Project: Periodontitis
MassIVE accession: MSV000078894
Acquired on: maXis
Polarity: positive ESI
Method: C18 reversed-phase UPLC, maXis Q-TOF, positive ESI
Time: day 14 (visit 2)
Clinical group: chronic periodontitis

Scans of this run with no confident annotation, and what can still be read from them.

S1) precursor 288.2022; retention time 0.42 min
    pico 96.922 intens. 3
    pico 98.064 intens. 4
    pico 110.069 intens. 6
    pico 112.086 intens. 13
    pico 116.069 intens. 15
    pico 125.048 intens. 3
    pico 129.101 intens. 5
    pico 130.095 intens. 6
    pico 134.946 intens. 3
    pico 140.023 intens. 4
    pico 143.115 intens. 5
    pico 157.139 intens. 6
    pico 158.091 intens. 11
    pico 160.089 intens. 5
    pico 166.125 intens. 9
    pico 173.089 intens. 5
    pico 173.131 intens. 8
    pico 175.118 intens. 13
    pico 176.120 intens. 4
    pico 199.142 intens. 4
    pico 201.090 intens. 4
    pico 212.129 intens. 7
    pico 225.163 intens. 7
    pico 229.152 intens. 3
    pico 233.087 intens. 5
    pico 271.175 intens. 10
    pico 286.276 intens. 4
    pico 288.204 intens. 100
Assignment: Neutral losses: NH3 to 271.175.

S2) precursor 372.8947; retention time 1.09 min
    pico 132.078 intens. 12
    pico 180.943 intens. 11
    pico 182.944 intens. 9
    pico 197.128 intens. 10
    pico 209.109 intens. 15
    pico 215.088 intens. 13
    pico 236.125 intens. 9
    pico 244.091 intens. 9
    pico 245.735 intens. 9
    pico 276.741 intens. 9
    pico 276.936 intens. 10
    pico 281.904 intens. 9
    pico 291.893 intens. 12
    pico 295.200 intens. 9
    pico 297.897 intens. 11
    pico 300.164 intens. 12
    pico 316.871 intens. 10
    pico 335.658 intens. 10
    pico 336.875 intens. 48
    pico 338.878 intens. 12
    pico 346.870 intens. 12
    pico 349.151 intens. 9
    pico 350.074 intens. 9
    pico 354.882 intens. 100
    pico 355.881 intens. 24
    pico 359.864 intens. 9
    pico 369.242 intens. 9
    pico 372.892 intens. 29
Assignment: Neutral losses: H2O to 354.882, 2 H2O to 336.875.

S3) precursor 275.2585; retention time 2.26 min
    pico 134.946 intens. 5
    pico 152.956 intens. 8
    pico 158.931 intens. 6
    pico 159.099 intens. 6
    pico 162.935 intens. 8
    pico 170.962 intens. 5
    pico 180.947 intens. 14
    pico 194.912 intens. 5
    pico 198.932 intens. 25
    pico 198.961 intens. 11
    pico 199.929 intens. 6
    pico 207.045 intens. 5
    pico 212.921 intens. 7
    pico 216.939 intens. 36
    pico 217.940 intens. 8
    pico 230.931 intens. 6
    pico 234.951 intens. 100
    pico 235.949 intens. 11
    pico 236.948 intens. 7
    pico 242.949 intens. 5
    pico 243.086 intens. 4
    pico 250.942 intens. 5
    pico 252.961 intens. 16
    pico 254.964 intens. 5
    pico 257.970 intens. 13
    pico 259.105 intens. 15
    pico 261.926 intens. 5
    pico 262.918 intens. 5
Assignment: Ion formula probably C16H35O3+. This spectrum alone may not be enough to confirm it. Some main peaks are unassigned, so the spectrum may be mixed.

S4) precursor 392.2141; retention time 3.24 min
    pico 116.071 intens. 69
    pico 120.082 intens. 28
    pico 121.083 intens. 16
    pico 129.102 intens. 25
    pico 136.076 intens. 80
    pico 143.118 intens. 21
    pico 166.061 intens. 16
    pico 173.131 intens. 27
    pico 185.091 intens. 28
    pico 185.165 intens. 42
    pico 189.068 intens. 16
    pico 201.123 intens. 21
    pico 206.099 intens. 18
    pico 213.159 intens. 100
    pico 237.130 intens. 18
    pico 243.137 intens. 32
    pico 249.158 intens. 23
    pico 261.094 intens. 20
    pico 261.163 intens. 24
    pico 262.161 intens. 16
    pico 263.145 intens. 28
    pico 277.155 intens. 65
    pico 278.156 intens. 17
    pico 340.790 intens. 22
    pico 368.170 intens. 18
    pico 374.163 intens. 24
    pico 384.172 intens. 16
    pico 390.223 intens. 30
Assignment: Fragments with one fitting formula: 120.082 C8H10N+, 116.071 C5H10NO2+. Commonly read as 120.082 (phenylalanine immonium), though other structures fit.

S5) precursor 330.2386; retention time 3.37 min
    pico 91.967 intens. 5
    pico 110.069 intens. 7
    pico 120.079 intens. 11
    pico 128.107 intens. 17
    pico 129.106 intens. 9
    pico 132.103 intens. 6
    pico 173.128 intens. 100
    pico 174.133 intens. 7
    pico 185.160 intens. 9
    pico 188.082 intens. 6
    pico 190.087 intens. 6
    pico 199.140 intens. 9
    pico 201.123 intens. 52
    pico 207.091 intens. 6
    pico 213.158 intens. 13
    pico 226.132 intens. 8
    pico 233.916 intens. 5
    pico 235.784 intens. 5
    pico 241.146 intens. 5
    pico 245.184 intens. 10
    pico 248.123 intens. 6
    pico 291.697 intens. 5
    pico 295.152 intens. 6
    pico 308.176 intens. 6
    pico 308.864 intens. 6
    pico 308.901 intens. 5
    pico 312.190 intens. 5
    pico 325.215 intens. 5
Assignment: Ion formula probably C16H32N3O4+. A better scan would help confirm this. Confidence 0.83.
Candidates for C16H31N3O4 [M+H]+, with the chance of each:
0.14 Leu-Val-Val, CC(C)CC(N)C(=O)NC(C(=O)NC(C(=O)O)C(C)C)C(C)C
0.11 Ile-Val-Val, CCC(C)C(N)C(=O)NC(C(=O)NC(C(=O)O)C(C)C)C(C)C
0.07 Val-Val-Ile, CCC(C)C(NC(=O)C(NC(=O)C(N)C(C)C)C(C)C)C(=O)O
0.05 Val-Ile-Val, CCC(C)C(NC(=O)C(N)C(C)C)C(=O)NC(C(=O)O)C(C)C
0.63 none of these
Assigned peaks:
128.107 = C7H14NO+
132.103 = C6H14NO2+
173.128 = C8H17N2O2+
201.123 = C9H17N2O3+
213.158 = C11H21N2O2+
241.146 = C13H21O4+ (C3H11N3 lost)
245.184 = C12H25N2O3+ (C4H7NO lost)

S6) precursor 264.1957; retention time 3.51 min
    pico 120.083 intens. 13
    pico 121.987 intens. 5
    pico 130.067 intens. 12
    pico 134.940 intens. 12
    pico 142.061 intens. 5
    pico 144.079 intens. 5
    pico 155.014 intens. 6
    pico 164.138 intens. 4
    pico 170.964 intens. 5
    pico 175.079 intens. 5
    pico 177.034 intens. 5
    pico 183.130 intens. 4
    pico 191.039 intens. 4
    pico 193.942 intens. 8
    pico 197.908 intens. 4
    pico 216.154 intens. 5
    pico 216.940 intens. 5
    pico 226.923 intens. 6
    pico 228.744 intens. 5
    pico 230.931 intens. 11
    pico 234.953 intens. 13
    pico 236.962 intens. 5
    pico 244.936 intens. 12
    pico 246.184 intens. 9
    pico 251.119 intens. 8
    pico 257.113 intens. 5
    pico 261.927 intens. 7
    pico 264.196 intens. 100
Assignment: Ion formula probably C16H26NO2+.

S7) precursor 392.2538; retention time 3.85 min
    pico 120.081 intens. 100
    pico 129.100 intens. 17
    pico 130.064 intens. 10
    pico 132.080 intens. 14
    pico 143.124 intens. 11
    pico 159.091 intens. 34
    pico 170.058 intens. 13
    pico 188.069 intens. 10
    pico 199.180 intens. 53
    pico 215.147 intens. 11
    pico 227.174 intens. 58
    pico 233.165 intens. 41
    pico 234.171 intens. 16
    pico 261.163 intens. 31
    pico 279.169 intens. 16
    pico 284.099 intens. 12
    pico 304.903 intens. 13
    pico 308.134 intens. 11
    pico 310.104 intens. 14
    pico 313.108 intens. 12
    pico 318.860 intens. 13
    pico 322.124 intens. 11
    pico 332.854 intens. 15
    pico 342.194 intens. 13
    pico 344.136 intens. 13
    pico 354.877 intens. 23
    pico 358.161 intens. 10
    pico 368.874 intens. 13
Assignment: Ion formula probably C21H34N3O4+. Confidence 0.57.
Candidates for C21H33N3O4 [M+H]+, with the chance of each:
0.09 Phe-Leu-Leu, CC(C)CC(NC(=O)C(CC(C)C)NC(=O)C(N)Cc1ccccc1)C(=O)O
0.07 Leu-Leu-Phe, CC(C)CC(N)C(=O)NC(CC(C)C)C(=O)NC(Cc1ccccc1)C(=O)O
0.05 Phe-Leu-Ile, CCC(C)C(NC(=O)C(CC(C)C)NC(=O)C(N)Cc1ccccc1)C(=O)O
0.05 Phe-Ile-Leu, CCC(C)C(NC(=O)C(N)Cc1ccccc1)C(=O)NC(CC(C)C)C(=O)O
0.04 Leu-Phe-Leu, CC(C)CC(N)C(=O)NC(Cc1ccccc1)C(=O)NC(CC(C)C)C(=O)O
0.70 none of these
Assigned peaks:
120.081 = C8H10N+
130.064 = C9H8N+
132.080 = C9H10N+
159.091 = C10H11N2+
188.069 = C11H10NO2+
199.180 = C11H23N2O+
227.174 = C12H23N2O2+
233.165 = C14H21N2O+
234.171 = C11H24NO4+
261.163 = C20H21+
279.169 = C15H23N2O3+

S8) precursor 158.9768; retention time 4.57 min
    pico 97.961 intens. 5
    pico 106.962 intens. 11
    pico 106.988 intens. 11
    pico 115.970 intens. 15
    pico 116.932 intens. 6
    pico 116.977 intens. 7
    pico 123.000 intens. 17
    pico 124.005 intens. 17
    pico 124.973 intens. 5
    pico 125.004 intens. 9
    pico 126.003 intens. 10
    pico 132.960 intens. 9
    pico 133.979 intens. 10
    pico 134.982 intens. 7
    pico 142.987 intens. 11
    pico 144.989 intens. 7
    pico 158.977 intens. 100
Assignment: Reads as inorganic or metal-containing ion. A better scan would help confirm this. Confidence 0.78.

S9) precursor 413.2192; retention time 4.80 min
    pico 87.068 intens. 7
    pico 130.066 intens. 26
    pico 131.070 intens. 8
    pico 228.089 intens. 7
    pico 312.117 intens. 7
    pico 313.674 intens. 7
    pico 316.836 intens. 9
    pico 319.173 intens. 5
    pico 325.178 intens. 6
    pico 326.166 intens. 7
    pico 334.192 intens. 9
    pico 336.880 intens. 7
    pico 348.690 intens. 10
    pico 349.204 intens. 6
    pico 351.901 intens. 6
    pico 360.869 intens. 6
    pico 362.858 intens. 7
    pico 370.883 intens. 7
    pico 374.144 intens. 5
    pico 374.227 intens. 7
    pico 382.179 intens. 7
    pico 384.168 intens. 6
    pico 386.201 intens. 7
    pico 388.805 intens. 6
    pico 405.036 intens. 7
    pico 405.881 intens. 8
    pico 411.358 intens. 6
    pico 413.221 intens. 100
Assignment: Neutral losses: CH5N to 382.179, CH2O2 + H2O to 349.204.

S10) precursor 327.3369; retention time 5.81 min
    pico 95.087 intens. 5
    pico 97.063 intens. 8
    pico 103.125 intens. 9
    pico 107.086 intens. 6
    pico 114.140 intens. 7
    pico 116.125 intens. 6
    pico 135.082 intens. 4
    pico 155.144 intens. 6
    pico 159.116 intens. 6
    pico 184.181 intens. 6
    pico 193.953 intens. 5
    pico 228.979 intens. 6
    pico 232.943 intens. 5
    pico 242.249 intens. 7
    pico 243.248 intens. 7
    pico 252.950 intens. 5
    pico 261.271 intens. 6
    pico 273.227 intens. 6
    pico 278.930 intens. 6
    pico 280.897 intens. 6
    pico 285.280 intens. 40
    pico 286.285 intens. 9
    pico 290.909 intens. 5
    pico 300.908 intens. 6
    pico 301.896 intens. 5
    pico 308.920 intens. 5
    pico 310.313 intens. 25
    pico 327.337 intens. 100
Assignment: Neutral losses: NH3 to 310.313. Fragments with one fitting formula: 107.086 C8H11+, 103.125 C5H15N2+, 95.087 C7H11+.

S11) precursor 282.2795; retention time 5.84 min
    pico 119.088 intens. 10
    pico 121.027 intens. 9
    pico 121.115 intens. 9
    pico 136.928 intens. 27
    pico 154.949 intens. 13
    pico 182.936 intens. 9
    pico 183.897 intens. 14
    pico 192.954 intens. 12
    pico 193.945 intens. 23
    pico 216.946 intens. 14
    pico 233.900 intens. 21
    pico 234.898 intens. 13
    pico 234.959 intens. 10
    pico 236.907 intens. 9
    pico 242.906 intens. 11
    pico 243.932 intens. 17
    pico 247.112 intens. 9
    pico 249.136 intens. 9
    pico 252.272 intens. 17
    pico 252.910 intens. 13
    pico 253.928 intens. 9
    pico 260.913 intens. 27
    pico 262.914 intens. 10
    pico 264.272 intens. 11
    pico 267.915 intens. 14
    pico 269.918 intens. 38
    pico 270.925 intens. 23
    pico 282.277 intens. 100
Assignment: Ion formula probably C18H36NO+. Some main peaks are unassigned, so the spectrum may be mixed.

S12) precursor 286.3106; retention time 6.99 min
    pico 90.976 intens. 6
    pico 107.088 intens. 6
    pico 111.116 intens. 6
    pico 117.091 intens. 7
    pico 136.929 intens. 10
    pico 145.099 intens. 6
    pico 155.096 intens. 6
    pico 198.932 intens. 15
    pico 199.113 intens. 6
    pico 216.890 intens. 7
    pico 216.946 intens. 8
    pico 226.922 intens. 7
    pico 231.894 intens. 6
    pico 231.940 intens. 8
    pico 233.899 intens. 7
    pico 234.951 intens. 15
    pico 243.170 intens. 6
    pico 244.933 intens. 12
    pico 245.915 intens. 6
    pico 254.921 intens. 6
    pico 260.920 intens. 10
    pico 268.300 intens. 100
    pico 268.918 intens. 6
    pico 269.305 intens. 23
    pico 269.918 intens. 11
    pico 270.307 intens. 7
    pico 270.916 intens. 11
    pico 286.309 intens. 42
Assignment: A weak lead: SPB 18:0;O, C18H39NO, [M+H]+. Confidence 0.58.
Assigned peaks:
111.116 = C8H15+
268.300 = C18H38N+ (H2O lost)
286.309 = precursor

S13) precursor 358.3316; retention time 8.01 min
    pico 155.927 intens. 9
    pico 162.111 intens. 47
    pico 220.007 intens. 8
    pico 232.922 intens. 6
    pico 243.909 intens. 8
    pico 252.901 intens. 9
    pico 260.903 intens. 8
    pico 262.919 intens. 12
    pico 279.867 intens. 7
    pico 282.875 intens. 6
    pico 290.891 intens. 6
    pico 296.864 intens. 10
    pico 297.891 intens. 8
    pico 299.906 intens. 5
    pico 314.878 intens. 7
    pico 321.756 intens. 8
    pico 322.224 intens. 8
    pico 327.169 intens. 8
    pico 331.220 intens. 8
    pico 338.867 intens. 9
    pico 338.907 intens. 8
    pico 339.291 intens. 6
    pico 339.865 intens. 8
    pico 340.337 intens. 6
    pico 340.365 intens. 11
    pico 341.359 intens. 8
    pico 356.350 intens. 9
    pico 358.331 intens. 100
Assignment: Ion formula probably C21H44NO3+.

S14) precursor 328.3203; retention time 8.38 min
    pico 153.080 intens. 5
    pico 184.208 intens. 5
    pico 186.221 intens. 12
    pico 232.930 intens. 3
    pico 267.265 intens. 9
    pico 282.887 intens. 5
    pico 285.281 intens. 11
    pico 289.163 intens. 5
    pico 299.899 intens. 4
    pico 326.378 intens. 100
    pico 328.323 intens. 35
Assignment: Ion formula probably C20H42NO2+. Some main peaks are unassigned, so the spectrum may be mixed.

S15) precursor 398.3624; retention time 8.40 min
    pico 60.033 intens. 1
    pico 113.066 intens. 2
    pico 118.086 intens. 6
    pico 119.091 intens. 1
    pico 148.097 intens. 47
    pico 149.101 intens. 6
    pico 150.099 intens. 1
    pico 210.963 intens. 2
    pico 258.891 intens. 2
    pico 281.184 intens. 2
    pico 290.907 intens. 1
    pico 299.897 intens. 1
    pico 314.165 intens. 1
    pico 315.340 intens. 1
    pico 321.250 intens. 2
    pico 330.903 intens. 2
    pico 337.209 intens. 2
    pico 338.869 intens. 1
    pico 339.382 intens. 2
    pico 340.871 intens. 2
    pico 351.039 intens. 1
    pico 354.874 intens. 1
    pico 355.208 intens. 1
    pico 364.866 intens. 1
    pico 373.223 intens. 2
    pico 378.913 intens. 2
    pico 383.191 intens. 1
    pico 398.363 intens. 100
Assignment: Fragments with one fitting formula: 148.097 C6H14NO3+, 118.086 C5H12NO2+.

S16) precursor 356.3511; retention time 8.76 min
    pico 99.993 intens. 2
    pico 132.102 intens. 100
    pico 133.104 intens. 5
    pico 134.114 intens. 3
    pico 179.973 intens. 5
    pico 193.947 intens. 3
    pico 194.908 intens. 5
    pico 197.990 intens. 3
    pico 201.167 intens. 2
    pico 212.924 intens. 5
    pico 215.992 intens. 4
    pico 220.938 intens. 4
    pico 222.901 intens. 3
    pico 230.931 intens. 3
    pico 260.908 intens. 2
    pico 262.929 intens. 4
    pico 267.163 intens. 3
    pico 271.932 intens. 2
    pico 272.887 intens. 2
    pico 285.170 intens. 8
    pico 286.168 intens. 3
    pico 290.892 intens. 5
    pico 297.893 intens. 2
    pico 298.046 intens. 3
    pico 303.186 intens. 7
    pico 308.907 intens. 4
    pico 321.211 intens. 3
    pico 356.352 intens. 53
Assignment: Ion formula probably C22H46NO2+. Confidence 0.57.
Assigned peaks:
132.102 = C6H14NO2+
356.352 = precursor

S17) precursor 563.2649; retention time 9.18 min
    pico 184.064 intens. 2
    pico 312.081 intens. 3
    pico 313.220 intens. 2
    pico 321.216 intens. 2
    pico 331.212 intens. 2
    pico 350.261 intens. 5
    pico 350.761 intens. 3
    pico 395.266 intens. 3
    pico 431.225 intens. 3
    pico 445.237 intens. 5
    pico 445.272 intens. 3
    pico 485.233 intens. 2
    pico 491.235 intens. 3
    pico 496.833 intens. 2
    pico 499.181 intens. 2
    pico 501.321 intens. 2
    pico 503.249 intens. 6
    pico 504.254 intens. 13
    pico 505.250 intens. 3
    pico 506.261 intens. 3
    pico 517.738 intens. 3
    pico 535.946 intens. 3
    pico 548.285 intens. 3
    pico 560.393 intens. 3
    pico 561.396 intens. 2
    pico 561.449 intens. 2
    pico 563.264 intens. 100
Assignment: Neutral losses: C2H4O2 to 503.249, C5H8O4 to 431.225.

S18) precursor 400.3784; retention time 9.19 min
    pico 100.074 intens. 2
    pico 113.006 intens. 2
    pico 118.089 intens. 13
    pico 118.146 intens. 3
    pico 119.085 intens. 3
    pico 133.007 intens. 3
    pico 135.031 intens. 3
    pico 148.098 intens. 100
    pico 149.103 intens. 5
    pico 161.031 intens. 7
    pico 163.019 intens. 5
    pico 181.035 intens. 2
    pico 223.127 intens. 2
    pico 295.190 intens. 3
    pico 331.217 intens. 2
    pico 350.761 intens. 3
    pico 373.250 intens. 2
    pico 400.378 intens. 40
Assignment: Formula candidates: C24H50NO3+ (score 0.43, explains 42%).

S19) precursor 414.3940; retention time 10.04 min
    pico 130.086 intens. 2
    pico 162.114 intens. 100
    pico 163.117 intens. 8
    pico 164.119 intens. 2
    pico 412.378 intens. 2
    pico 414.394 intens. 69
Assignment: Ion formula probably C25H52NO3+. Confidence 0.58.
Assigned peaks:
162.114 = C7H16NO3+
414.394 = precursor
